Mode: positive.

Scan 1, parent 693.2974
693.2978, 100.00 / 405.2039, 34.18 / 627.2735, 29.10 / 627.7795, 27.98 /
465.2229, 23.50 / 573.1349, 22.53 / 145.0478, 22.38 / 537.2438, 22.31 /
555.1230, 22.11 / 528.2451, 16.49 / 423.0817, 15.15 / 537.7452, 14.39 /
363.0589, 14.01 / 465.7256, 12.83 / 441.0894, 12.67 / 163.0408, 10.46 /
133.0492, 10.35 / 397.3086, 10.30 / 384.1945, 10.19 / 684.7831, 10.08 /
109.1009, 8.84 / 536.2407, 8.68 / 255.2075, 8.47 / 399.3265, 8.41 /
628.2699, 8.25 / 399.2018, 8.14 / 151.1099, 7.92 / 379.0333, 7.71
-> Low-mass fragments fit 133.0492 C5H9O4+, 109.1009 C8H13+. Elutes at 266 s.

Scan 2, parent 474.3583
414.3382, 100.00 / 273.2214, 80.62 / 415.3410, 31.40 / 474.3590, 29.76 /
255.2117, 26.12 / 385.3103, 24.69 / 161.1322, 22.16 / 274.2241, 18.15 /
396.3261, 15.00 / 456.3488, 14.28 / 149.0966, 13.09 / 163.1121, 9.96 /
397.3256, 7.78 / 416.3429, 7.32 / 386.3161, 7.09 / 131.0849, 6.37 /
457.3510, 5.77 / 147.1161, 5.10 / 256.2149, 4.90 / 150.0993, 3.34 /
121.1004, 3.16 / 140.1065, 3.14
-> Composition C29H48NO4+; not identified further. Elutes at 270 s.

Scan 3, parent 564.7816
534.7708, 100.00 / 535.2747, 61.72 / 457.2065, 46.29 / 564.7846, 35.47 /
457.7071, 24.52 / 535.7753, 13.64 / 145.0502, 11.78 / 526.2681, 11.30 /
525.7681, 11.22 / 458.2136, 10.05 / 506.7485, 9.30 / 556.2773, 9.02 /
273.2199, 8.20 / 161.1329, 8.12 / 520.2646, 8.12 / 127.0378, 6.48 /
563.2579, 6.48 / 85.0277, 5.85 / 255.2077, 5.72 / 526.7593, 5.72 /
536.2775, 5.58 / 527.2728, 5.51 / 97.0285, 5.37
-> Neutral losses: CH2O to 534.7708. Low-mass fragments fit 97.0285 C5H5O2+, 85.0277 C4H5O2+. Elutes at 281 s.

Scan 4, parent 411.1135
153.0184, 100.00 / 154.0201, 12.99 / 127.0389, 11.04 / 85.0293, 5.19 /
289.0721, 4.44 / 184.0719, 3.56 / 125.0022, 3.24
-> Best ion formula, uncertain: C15H23O13+. This scan alone may not settle the call. Elutes at 201 s.
Possible structures for C15H24O14 [M+H-H2O]+ (probability): O=C(O)CC(=O)OCC1OC(OC2C(CO)OC(O)C(O)C2O)C(O)C(O)C1O (in silico) 0.08; O=C(O)CC(=O)OCC1OC(OCC2OC(O)C(O)C(O)C2O)C(O)C(O)C1O (in silico) 0.04; none of these 0.88
Fragment ions: 153.0184 C7H5O4+; 127.0389 C6H7O3+

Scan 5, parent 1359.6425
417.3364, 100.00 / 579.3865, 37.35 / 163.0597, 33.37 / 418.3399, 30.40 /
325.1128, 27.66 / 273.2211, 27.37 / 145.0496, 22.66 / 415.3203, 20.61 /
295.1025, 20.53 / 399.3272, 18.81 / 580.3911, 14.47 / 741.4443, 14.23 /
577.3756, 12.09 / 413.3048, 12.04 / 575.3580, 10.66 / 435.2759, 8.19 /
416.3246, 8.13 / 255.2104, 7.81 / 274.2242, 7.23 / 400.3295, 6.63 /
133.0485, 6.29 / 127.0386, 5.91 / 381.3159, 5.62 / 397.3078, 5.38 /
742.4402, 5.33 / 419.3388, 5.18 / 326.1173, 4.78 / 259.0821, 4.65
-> Low-mass fragments fit 163.0597 C6H11O5+, 145.0496 C6H9O4+, 127.0386 C6H7O3+. Commonly read as 163.0597 (hexose oxonium), though other structures fit. Elutes at 262 s.

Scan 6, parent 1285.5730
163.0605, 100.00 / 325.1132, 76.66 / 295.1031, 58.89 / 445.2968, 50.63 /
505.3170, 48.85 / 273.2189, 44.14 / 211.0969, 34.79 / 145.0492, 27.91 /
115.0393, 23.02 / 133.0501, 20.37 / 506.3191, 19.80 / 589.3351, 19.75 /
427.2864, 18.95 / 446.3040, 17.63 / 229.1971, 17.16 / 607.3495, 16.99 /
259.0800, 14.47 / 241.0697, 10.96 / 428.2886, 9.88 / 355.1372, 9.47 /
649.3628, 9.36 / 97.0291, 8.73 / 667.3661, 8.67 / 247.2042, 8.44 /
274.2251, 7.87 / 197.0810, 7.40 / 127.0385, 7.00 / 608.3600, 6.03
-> Best ion formula, uncertain: C56H94NaO31+. Another ion of the same compound would help confirm this. Elutes at 282 s.
Fragment ions: 505.3170 C29H45O7+; 355.1372 C17H23O8+; 325.1132 C12H21O10+; 273.2189 C17H30NaO+; 259.0800 C11H15O7+; 241.0697 C11H13O6+; 211.0969 C11H15O4+; 197.0810 C10H13O4+; 163.0605 C6H11O5+; 145.0492 C6H9O4+; 133.0501 C5H9O4+; 127.0385 C6H7O3+; 115.0393 C5H7O3+; 97.0291 C5H5O2+

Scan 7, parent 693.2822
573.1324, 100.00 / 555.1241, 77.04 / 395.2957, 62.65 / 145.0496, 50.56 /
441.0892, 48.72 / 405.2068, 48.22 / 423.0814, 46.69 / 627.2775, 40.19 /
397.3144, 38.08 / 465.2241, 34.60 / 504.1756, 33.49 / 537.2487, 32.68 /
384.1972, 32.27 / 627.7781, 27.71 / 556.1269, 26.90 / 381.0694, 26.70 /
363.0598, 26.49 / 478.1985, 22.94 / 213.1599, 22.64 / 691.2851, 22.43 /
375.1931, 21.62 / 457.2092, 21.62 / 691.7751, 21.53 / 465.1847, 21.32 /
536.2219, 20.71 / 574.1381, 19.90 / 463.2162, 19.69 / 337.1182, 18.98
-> Low-mass fragments fit 145.0496 C6H9O4+. Elutes at 262 s.

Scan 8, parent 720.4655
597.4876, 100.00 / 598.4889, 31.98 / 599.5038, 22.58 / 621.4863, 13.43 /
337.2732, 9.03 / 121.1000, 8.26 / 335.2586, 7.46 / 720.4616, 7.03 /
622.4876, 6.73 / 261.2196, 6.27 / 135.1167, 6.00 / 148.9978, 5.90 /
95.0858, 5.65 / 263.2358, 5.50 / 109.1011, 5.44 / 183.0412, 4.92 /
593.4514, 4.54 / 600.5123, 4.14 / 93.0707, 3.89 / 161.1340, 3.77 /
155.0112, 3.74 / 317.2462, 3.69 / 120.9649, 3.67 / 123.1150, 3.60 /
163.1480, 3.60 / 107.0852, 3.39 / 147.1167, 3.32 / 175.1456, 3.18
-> Low-mass fragments fit 135.1167 C10H15+, 109.1011 C8H13+, 95.0858 C7H11+. Elutes at 507 s.

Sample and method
Source given for the study: food metagenome
Mass spectrometer: maXis
Study design: A reference collection of about 3500 food and beverage samples from the Global FoodOmics Project, analysed by untargeted LC-MS/MS to support a food-specific spectral search tool. The runs are not arranged as a controlled experiment with comparison groups.
Method: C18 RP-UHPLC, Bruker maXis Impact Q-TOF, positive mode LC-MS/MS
Material: food and beverage
Extract: ethanol
Data set: Global Foodomics dataset 3500
Keywords: food
Repository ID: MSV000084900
